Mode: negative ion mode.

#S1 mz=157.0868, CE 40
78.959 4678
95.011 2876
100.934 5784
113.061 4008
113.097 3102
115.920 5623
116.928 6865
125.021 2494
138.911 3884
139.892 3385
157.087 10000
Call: Ion formula C8H13O3-; adduct and structure open. The spectrum may be mixed. Retention 4.5 min.

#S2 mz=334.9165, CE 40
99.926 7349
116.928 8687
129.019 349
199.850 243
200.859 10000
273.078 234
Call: Reads as inorganic or metal-containing ion. Retention 4.6 min.

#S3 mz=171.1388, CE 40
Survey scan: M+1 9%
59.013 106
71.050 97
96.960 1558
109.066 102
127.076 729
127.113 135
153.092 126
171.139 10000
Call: Likely formula C10H20O2 ([M-H]-, ion C10H19O2-). Retention 4.5 min.

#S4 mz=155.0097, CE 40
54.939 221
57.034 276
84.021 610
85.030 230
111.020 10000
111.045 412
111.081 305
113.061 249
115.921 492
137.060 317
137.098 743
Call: Neutral losses: CO2 to 111.020. By mass alone: 111.020 C4H3N2O2-. Tentative formulas, best first: C5H3N2O4- (score 0.62, explains 34%). The first would be C5H4N2O4 as [M-H]-. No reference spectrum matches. Retention 4.5 min.

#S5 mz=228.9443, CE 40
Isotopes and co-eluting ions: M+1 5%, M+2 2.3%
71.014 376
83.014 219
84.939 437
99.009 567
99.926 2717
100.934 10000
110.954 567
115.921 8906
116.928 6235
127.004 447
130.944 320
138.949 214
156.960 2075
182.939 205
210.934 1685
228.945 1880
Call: Reads as inorganic or metal-containing ion. Retention 4.5 min.

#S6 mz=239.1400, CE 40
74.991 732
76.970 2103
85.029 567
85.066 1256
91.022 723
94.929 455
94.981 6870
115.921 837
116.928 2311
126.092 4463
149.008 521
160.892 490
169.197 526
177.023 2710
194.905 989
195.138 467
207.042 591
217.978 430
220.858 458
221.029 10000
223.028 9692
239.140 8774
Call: By mass alone: 126.092 C7H12NO-, 85.066 C5H9O-, 85.029 C4H5O2-. Formula: undetermined. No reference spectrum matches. The spectrum may be mixed. Retention 4.5 min.

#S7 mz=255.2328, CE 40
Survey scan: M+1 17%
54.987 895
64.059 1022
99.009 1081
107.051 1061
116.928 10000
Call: Ion formula C16H31O2-; adduct and structure open. This scan alone may not settle the call. Some main peaks are unassigned, so the spectrum may be mixed. Retention 4.5 min.

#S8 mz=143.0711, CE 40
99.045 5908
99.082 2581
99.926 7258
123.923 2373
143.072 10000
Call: Ion formula C7H11O3-; adduct and structure open. The spectrum may be mixed. Retention 4.5 min.

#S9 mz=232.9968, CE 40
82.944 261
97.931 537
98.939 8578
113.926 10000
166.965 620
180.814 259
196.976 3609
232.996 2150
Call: Reads as inorganic or metal-containing ion. Retention 4.6 min.

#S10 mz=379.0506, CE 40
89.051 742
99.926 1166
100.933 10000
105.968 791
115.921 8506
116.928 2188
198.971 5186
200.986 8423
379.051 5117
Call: Reads as inorganic or metal-containing ion. Retention 4.5 min.

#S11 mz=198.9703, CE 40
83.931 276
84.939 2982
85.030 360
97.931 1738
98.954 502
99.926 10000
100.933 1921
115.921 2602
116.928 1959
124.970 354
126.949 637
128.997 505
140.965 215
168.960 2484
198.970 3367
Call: Reads as inorganic or metal-containing ion. The spectrum may be mixed. Retention 4.5 min.

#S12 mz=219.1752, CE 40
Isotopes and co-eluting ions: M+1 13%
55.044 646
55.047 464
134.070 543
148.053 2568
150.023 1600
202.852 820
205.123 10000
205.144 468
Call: Best ion formula, uncertain: C15H23O-. Some main peaks are unassigned, so the spectrum may be mixed. Retention 4.6 min.

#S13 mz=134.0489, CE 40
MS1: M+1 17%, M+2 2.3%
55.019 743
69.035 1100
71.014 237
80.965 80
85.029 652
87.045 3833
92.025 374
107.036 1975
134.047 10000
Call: Best ion formula, uncertain: C5H4N5-. Retention 4.5 min.

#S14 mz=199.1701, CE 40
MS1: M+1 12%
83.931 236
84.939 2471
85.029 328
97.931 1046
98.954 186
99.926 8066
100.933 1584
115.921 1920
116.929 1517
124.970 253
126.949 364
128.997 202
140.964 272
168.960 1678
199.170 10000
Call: Ion formula C12H23O2-; adduct and structure open. Some main peaks are unassigned, so the spectrum may be mixed. Retention 4.5 min.

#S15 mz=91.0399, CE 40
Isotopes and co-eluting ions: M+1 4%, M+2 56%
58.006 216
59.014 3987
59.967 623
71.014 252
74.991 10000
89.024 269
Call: Likely formula C3H8O3 ([M-H]-, ion C3H7O3-). Some main peaks are unassigned, so the spectrum may be mixed. Retention 4.6 min.

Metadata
Mass spectrometer: Thermo Q Exactive HF-X Orbitrap
Preparation in this study: Tissue (10 mg) extracted in 80% methanol with heavy-labelled internal standards; HILIC ZIC-pHILIC pH 9; Q Exactive HF-X, positive/negative polarity switching, full MS; pooled QC injected regularly.
Run type: pooled QC
Method: data-dependent MS/MS, negative mode
Run details: material: Brain; chromatography: HILIC; SeQuant ZIC- pHILIC (150 x 2.1mm,5um)
Dataset: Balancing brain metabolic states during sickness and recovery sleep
